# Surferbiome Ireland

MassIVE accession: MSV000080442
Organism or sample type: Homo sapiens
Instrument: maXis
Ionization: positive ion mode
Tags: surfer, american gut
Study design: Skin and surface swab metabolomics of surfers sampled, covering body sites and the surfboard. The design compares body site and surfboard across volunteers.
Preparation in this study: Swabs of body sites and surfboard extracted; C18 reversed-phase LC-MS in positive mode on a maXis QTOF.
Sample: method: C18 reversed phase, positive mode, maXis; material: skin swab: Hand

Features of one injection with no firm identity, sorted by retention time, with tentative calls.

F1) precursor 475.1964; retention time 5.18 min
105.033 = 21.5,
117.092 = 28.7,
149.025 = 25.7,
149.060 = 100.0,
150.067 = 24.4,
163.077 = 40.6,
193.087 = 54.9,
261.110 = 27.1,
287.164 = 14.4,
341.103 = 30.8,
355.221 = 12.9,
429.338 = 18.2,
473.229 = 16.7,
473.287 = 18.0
Low-mass fragments fit 117.092 C6H13O2+.

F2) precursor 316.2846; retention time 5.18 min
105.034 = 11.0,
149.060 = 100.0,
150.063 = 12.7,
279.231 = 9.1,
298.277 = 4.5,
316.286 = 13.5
Tentative composition C18H38NO3+. This spectrum alone may not be enough to confirm it.

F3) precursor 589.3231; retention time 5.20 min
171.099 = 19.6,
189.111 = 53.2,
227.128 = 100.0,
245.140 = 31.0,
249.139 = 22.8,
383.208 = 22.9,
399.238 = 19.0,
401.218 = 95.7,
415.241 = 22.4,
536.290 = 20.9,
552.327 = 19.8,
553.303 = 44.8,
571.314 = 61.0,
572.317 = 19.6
Composition C29H49O12+; not identified further. A better scan would help confirm this.

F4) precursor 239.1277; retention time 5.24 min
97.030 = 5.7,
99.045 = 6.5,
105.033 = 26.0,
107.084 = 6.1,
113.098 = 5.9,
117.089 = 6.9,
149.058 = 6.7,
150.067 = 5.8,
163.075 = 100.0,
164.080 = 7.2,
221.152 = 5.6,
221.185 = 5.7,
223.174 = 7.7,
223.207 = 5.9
C13H19O4+; most likely C13H18O4 as [M+H]+. No structure assigned. A better scan would help confirm this.
Peak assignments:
- 163.075 C10H11O2+
- 105.033 C7H5O+
- 99.045 C5H7O2+
Chance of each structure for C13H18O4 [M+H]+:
- 1-(2-hydroxypropoxy)propan-2-yl benzoate, CC(O)COCC(C)OC(=O)c1ccccc1, p=0.35
- 1-(1-hydroxypropan-2-yloxy)propan-2-yl benzoate, CC(CO)OCC(C)OC(=O)c1ccccc1, p=0.09
- none of these, p=0.56

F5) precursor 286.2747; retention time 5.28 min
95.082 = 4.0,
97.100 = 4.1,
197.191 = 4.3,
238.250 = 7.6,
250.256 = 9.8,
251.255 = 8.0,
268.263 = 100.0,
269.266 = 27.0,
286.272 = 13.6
C17H36NO2+; most likely C17H35NO2 as [M+H]+. No structure assigned. A better scan would help confirm this.
Peak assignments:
- 286.272 precursor
- 268.263 C17H34NO+
- 197.191 C13H25O+

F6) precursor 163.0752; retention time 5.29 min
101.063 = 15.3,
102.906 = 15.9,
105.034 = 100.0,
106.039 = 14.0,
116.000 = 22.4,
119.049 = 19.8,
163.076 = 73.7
C10H11O2+; most likely C10H10O2 as [M+H]+. No structure assigned. A better scan would help confirm this.
Peak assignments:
- 163.076 precursor
- 119.049 C8H7O+
- 105.034 C7H5O+
Chance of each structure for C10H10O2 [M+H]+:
- Benzoylacetone, CC(=O)CC(=O)c1ccccc1, p=0.27
- Allyl benzoate, C=CCOC(=O)c1ccccc1, p=0.10
- 5-methylidene-4-oxatricyclo[5.2.1.02,6]dec-8-en-3-one, C=C1OC(=O)C2C3C=CC(C3)C12, p=0.10
- none of these, p=0.53

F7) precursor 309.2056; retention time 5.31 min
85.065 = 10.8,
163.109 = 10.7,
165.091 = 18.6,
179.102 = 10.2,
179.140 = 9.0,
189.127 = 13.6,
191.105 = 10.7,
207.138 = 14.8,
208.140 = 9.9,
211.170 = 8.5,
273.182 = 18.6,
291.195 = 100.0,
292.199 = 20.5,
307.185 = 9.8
Tentative composition C18H29O4+.
Peak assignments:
- 291.195 C18H27O3+
- 211.170 C13H23O2+
- 207.138 C13H19O2+
- 189.127 C13H17O+
- 165.091 C10H13O2+
- 85.065 C5H9O+

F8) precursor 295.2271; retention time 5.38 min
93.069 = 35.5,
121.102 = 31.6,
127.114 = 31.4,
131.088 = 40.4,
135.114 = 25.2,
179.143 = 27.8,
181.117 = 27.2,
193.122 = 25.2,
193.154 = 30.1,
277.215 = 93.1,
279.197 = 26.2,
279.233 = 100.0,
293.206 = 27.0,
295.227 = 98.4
Composition C18H31O3+; not identified further.

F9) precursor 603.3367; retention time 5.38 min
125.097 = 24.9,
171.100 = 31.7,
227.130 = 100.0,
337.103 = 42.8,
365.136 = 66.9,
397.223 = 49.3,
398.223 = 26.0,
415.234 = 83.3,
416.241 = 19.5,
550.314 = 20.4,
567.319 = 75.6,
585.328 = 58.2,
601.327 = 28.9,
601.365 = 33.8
Composition C30H51O12+; not identified further. A better scan would help confirm this.

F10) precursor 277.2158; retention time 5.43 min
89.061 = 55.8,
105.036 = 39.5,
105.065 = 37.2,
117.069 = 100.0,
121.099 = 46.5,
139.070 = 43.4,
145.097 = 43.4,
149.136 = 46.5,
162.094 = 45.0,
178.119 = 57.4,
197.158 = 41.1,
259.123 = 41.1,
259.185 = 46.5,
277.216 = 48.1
Tentative composition C18H29O2+. Much of the strong signal is not assigned to this ion.

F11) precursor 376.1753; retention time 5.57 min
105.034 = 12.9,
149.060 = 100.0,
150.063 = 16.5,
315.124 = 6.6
Tentative composition C20H26NO6+. Another ion of the same compound would help confirm this.
Peak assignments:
- 315.124 C18H19O5+
- 149.060 C9H9O2+
- 105.034 C7H5O+

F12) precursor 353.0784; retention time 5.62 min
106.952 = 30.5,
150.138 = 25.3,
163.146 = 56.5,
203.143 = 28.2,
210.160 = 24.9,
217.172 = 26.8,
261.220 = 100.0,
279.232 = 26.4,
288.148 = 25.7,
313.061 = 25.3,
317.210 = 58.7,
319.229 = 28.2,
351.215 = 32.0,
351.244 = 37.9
Unknown.

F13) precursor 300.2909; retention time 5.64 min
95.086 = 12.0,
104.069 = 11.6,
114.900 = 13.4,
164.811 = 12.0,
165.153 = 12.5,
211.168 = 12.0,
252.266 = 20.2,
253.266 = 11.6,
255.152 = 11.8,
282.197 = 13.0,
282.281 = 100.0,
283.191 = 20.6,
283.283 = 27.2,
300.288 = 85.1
Composition C18H38NO2+; not identified further. Much of the strong signal is not assigned to this ion.

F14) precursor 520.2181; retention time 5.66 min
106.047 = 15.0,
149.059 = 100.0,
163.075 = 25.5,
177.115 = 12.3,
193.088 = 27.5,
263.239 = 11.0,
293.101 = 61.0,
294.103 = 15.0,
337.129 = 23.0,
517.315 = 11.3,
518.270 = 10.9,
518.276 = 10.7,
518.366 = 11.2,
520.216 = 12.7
Composition C26H34NO10+; not identified further. Likely class: Benzene and substituted derivatives. A better scan would help confirm this.
Peak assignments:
- 520.216 precursor
- 337.129 C17H21O7+
- 293.101 C15H17O6+
- 193.088 C14H11N+•
- 177.115 C11H15NO+•
- 163.075 C10H11O2+
- 149.059 C9H9O2+

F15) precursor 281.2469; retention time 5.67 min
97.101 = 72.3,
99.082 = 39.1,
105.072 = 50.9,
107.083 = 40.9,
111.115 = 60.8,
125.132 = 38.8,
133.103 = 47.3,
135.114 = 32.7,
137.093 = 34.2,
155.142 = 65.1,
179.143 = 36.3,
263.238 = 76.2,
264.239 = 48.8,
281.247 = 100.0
Tentative composition C18H33O2+.

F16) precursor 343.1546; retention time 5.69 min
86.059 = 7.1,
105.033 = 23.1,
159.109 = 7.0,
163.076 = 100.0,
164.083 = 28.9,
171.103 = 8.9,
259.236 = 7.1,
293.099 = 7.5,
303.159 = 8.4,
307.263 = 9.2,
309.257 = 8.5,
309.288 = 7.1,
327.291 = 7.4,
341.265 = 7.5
[M+H]+ of C20H22O5; probably Di(propylene glycol) dibenzoate, CC(COCC(C)OC(=O)c1ccccc1)OC(=O)c1ccccc1 or a near isomer.
Peak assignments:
- 171.103 C9H15O3+
- 164.083 C10H12O2+•
- 163.076 C10H11O2+
- 105.033 C7H5O+
Chance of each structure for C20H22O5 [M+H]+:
- Di(propylene glycol) dibenzoate, CC(COCC(C)OC(=O)c1ccccc1)OC(=O)c1ccccc1, p=0.43
- 3-(3-benzoyloxypropoxy)propyl benzoate, O=C(OCCCOCCCOC(=O)c1ccccc1)c1ccccc1, p=0.08
- 2-(2-benzoyloxypropoxy)propyl benzoate, CC(COC(=O)c1ccccc1)OCC(C)OC(=O)c1ccccc1, p=0.06
- none of these, p=0.43

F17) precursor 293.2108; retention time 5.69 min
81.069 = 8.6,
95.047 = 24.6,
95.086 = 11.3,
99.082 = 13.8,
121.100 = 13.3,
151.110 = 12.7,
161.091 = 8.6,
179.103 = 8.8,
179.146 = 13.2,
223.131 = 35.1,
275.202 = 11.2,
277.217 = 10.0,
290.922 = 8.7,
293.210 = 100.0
Composition C18H29O3+; not identified further. A better scan would help confirm this.

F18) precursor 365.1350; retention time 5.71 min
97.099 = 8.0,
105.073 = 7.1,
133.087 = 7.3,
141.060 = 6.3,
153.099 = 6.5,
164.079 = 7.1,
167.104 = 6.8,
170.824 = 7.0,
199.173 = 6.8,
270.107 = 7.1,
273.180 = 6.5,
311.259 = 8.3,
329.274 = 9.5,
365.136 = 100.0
Composition C20H22NaO5+; not identified further. Another ion of the same compound would help confirm this.

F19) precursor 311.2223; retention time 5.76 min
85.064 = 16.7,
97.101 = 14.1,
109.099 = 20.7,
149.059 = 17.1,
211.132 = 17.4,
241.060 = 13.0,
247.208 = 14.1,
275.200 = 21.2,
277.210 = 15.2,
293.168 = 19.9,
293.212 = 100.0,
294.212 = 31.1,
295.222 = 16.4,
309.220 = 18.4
C18H31O4+; most likely C18H30O4 as [M+H]+. No structure assigned. Much of the strong signal is not assigned to this ion.

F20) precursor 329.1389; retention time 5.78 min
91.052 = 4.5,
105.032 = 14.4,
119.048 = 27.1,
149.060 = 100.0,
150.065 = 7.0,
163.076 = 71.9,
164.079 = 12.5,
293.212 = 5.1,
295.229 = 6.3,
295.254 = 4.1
C19H21O5+; most likely C19H20O5 as [M+H]+. No structure assigned. A better scan would help confirm this.
Peak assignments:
- 163.076 C10H11O2+
- 149.060 C9H9O2+

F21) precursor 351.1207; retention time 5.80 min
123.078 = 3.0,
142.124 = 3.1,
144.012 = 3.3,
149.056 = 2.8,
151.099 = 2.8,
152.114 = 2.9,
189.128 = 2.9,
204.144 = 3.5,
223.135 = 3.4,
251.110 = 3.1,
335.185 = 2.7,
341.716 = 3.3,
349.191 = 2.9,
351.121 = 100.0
Composition C19H20NaO5+; not identified further. Another ion of the same compound would help confirm this.

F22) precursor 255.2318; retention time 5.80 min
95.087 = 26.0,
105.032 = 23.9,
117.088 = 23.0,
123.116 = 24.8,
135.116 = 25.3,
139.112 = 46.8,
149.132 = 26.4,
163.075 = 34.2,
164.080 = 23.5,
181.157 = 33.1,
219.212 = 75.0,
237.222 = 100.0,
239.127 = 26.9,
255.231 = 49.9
Composition C16H31O2+; not identified further.

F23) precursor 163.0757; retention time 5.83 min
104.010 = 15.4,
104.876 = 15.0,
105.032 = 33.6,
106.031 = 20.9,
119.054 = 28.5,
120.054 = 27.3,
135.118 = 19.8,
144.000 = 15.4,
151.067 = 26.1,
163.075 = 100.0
Composition C10H11O2+; not identified further. Possibly formed in the source. Much of the strong signal is not assigned to this ion.

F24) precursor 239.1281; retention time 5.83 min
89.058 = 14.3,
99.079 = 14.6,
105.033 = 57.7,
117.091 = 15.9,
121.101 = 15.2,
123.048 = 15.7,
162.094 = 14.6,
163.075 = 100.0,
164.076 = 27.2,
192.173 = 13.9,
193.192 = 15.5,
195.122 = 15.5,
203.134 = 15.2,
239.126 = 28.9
C13H19O4+; most likely C13H18O4 as [M+H]+. No structure assigned.

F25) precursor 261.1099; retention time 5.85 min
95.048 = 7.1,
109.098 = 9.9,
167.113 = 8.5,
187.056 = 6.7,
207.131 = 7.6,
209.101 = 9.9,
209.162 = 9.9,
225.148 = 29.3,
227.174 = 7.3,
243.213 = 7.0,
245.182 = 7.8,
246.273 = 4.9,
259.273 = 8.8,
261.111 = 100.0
Composition C13H18NaO4+; not identified further. Another ion of the same compound would help confirm this.

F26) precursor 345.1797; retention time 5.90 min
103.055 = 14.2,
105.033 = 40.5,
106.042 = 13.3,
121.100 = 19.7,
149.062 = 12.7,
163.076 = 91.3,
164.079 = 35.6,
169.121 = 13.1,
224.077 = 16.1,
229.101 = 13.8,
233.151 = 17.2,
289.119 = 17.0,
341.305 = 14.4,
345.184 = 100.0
Not annotated.

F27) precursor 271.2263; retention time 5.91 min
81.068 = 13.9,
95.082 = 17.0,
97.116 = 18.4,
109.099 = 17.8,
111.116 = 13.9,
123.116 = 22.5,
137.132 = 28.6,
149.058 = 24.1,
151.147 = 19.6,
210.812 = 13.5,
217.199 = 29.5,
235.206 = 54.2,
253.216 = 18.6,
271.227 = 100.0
Tentative composition C16H31O3+. Much of the strong signal is not assigned to this ion.

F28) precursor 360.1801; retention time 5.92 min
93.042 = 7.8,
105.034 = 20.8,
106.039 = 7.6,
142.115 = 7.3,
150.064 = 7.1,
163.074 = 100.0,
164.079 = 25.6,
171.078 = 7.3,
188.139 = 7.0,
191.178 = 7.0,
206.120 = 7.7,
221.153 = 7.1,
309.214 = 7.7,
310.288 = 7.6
Composition C20H26NO5+; not identified further. A better scan would help confirm this.

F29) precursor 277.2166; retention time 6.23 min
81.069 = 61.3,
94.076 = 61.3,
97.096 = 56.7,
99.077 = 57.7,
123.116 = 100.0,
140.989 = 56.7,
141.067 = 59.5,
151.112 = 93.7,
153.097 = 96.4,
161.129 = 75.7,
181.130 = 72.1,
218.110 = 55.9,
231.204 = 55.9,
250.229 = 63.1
Composition C18H29O2+; not identified further. Much of the strong signal is not assigned to this ion.
